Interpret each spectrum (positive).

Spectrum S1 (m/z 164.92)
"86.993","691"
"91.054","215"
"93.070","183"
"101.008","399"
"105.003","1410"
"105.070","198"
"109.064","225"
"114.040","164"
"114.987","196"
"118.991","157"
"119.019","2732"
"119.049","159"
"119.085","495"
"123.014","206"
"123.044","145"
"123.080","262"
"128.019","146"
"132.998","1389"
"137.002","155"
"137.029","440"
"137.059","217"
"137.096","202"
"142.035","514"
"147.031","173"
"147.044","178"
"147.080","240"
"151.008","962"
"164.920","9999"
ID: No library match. Formula: undetermined. Retention time: 0.8 min.

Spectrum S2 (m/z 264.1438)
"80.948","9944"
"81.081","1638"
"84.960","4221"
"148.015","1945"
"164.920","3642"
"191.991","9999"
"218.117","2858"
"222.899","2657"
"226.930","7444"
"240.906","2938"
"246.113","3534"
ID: Likely inorganic or metal-containing ion. A better scan would help confirm this. Retention time: 0.8 min.

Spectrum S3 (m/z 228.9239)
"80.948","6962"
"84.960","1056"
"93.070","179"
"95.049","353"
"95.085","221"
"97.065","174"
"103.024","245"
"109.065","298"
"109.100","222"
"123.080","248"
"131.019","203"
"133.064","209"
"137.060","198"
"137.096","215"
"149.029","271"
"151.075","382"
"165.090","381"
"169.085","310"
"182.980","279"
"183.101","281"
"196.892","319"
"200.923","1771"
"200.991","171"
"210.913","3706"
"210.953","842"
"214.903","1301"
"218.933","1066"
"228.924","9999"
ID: Likely inorganic or metal-containing ion. A better scan would help confirm this. Retention time: 0.8 min.

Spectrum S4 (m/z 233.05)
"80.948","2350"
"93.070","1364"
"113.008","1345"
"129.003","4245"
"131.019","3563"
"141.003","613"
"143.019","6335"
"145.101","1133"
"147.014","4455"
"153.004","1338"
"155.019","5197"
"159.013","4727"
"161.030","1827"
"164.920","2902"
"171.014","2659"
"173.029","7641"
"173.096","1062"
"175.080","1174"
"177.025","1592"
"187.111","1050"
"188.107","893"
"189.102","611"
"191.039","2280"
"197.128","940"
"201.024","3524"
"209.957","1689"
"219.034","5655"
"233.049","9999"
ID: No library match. Formula: undetermined. Retention time: 0.9 min.

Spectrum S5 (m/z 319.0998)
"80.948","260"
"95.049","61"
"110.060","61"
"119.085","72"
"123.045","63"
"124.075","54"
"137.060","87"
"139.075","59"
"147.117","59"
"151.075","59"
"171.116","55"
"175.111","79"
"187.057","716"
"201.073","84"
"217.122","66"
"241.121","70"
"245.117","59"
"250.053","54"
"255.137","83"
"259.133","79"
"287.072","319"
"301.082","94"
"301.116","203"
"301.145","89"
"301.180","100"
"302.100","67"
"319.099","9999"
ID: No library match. Formula: undetermined. Low-mass fragments fit 151.075 C9H11O2+, 147.117 C11H15+, 139.075 C8H11O2+, 137.060 C8H9O2+, 124.075 C7H10NO+, 119.085 C9H11+, 110.060 C6H8NO+, 95.049 C6H7O+. Retention time: 0.9 min.

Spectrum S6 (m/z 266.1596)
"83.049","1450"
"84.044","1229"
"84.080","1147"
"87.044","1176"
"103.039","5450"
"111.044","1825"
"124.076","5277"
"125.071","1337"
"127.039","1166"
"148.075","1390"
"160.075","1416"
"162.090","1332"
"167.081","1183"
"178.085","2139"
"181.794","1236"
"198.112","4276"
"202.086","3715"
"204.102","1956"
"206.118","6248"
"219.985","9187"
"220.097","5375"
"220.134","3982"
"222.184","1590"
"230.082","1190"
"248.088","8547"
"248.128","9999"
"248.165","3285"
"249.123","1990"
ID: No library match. Formula: undetermined. Low-mass fragments fit 167.081 C8H11N2O2+, 125.071 C6H9N2O+, 103.039 C4H7O3+, 87.044 C4H7O2+, 84.080 C5H10N+. Retention time: 0.9 min.

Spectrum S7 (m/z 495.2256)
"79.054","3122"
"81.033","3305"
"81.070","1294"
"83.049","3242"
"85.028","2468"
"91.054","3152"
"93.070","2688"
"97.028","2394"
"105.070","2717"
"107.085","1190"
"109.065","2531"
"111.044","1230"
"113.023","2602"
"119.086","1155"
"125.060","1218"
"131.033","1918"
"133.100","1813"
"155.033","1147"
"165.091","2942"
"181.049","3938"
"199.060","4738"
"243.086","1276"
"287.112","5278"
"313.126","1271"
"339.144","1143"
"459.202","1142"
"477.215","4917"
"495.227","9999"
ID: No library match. Formula: undetermined. Low-mass fragments fit 165.091 C10H13O2+, 125.060 C7H9O2+, 119.086 C9H11+, 113.023 C5H5O3+, 111.044 C6H7O2+, 109.065 C7H9O+, 107.085 C8H11+, 105.070 C8H9+, 97.028 C5H5O2+, 93.070 C7H9+, 91.054 C7H7+, 85.028 C4H5O2+, 83.049 C5H7O+, 81.070 C6H9+, 81.033 C5H5O+, 79.054 C6H7+. Commonly read as 91.054 (benzyl or tropylium), though other structures fit. Retention time: 0.9 min.

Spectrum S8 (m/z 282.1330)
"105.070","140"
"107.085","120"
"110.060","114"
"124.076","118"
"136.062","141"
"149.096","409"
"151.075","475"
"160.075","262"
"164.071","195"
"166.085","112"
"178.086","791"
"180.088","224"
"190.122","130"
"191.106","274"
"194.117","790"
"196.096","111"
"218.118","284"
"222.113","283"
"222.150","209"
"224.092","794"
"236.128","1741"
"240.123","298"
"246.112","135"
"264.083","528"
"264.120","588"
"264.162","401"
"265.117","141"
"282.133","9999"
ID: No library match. Formula: undetermined. Low-mass fragments fit 149.096 C10H13O+, 124.076 C7H10NO+, 110.060 C6H8NO+, 107.085 C8H11+, 105.070 C8H9+. Retention time: 0.9 min.
